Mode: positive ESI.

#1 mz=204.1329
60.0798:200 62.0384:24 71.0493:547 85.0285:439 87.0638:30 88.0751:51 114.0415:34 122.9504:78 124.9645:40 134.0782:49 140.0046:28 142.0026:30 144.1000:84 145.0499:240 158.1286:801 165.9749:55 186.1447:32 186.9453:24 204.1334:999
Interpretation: No confident match or formula. RT = 158 s

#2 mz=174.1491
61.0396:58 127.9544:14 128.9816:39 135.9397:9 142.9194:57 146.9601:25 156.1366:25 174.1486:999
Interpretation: Best ion formula, uncertain: C9H20NO2+. RT = 160 s

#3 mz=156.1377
56.9627:65 58.0649:999[C3H8N+ (C6H10O lost)] 59.0705:38 74.9286:40 76.9258:26 83.0498:114[C5H7O+ (C4H11N lost)] 110.9750:209 120.0089:44 134.9432:40
Interpretation: Best ion formula, uncertain: C9H18NO+. This scan alone may not settle the call. RT = 162 s.
Candidates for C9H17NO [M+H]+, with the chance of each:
- Triacetonamine, CC1(C)CC(=O)CC(C)(C)N1 (0.28)
- none of these (0.72)

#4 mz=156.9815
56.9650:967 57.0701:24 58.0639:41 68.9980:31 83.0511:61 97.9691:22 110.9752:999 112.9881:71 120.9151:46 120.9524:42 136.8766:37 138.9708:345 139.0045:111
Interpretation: Likely inorganic or metal-containing ion. RT = 164 s

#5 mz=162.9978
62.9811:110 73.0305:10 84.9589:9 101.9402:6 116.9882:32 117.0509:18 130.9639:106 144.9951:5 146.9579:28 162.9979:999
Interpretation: Likely inorganic or metal-containing ion. RT = 164 s

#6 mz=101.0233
55.0176:865[C3H3O+ (CH2O2 lost)] 56.9628:37 68.9826:200 73.0281:999[C3H5O2+ (CO lost)]
Interpretation: Composition C4H5O3+; not identified further. RT = 165 s.
Candidates, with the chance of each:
- Succinic acid, O=C(O)CCC(=O)O as [M+H-H2O]+ (0.30)
- Succinic anhydride, O=C1CCC(=O)O1 as [M+H]+ (0.06)
- none of these (0.64)

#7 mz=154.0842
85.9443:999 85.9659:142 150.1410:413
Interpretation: Best ion formula, uncertain: C6H13NNaO2+. This ion alone may not settle the call. RT = 166 s

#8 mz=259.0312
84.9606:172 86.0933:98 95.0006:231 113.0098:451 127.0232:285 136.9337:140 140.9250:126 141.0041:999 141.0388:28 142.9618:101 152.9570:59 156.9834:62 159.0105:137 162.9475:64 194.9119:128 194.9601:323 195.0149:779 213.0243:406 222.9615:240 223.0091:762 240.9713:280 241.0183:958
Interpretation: Losses from the precursor: 2 H2O to 223.0091, CH2O2 to 213.0243, CH2O2 + H2O to 195.0149. RT = 167 s

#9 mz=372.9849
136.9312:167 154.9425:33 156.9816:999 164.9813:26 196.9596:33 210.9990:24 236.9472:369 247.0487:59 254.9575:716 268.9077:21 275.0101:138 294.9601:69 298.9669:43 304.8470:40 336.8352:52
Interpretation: Likely inorganic or metal-containing ion. RT = 167 s

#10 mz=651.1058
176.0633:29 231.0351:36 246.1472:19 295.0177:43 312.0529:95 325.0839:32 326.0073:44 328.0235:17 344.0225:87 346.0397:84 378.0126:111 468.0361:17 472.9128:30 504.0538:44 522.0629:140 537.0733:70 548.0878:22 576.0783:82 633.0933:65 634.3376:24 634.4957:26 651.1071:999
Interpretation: Losses from the precursor: H2O to 633.0933, C5H7NO3 to 522.0629. Tentative formulas, best first: C25H23N4O17+ 0.12. RT = 173 s

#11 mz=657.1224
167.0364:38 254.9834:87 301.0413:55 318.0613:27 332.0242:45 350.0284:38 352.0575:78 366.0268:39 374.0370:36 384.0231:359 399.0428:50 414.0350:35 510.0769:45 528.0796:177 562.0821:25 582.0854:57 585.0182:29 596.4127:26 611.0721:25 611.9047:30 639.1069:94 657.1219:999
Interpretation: Losses from the precursor: H2O to 639.1069, C2H5NO2 to 582.0854, C5H7NO3 to 528.0796. RT = 174 s

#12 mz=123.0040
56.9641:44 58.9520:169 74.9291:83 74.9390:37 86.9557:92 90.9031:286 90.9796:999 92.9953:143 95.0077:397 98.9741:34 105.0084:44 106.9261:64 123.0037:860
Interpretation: Likely inorganic or metal-containing ion. RT = 180 s

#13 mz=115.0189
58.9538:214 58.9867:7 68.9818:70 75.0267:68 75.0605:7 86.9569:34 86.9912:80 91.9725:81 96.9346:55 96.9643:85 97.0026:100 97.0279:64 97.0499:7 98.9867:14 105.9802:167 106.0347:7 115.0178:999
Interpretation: Likely inorganic or metal-containing ion. This scan alone may not settle the call. RT = 190 s

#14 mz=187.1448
58.0652:891[C3H8N+] 76.9281:21 85.0246:90 88.0402:47[C3H6NO2+ (C6H13N lost)] 98.0975:83[C6H12N+ (C3H7NO2 lost)] 112.0770:112[C6H10NO+ (C3H9NO lost)] 112.0906:134 118.9187:95 123.1180:97 124.1255:18 136.9317:352 138.9776:62 141.1525:174 152.1027:35 154.9703:37 170.1189:94[C9H16NO2+ (NH3 lost)] 187.1455:999[C9H19N2O2+ precursor]
Interpretation: [M+H]+ of C9H18N2O2; best candidate, uncertain: 2,2,6,6-tetramethyl-4-nitropiperidine, CC1(C)CC([N+](=O)[O-])CC(C)(C)N1. Class: Allyl-type 1,3-dipolar organic compounds. RT = 191 s.
Candidates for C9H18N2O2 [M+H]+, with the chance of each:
- 2,2,6,6-tetramethyl-4-nitropiperidine, CC1(C)CC([N+](=O)[O-])CC(C)(C)N1 (0.65)
- (2,2,6,6-tetramethylpiperidin-4-yl) nitrite, CC1(C)CC(ON=O)CC(C)(C)N1 (0.04)
- none of these (0.31)

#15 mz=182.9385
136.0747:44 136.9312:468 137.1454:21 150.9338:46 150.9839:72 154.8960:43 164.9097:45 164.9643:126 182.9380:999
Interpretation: Likely inorganic or metal-containing ion. RT = 192 s

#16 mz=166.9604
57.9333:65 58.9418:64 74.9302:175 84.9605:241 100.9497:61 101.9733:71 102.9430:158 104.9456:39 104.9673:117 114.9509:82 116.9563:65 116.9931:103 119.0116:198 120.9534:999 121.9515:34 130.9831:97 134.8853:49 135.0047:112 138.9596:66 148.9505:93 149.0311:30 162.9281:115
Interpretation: Losses from the precursor: CH2O2 to 120.9534, CH2O2 + H2O to 102.9430. RT = 192 s

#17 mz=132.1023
56.9396:43 68.9815:24 69.0686:30 72.0788:57 85.9637:36 86.0970:999[C5H12N+ (CH2O2 lost)] 86.9525:82 87.0450:87[C4H7O2+ (C2H7N lost)] 88.9092:51 90.0531:94 90.9027:40 98.9827:72 100.9337:62 102.0185:52
Interpretation: Ion C6H14NO2+, likely [M+H]+ of C6H13NO2; structure open. This scan alone may not settle the call. RT = 195 s.
Candidates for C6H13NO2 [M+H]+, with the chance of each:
- Leucine, CC(C)CC(N)C(=O)O (0.06)
- Isoleucine, CCC(C)C(N)C(=O)O (0.05)
- 2-(propylamino)propanoic acid, CCCNC(C)C(=O)O (0.05)
- none of these (0.84)

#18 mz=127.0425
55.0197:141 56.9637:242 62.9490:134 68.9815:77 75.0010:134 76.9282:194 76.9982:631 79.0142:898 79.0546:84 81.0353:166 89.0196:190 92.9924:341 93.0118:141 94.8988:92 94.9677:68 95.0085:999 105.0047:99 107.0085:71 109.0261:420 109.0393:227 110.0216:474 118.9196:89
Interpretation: No annotation. RT = 197 s

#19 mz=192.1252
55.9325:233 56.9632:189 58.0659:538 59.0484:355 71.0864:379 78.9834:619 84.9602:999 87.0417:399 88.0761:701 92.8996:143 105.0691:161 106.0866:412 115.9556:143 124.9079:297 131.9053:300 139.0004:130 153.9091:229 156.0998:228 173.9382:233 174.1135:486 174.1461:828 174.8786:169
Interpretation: Losses from the precursor: H2O to 174.1135. RT = 203 s

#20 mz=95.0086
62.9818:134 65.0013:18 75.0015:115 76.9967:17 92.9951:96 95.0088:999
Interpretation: Losses from the precursor: H2O to 76.9967, HF to 75.0015, CH4O to 62.9818. RT = 206 s

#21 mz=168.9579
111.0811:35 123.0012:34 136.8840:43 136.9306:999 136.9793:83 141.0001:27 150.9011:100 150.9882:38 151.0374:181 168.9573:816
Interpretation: Likely inorganic or metal-containing ion. This scan alone may not settle the call. RT = 211 s

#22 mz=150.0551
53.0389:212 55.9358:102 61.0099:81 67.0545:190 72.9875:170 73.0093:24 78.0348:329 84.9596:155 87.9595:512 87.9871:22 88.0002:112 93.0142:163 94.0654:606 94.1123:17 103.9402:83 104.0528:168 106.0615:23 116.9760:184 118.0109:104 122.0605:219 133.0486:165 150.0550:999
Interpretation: Ion C8H8NO2+, likely [M+H]+ of C8H7NO2; structure open. RT = 212 s

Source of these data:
Source: Mus musculus
Mass spectrometer: 6545 Q-TOF LC/MS
Study design: Bronchoalveolar lavage fluid from mice with or without induced acute respiratory distress syndrome was analysed by untargeted metabolomics. ARDS mice were treated with engineered extracellular vesicles carrying IL-10 or IL-4, and compared with sham-treated and LPS-only mice and with healthy controls.
Sample: extract: chloroform-methanol-water (1:3:1); latitude and longitude as deposited: 40.00 N, 83.02 W; material: bronchoalveolar lavage fluid; treatment: LPS, no vesicle treatment; health: ARDS (acute respiratory distress syndrome)
Data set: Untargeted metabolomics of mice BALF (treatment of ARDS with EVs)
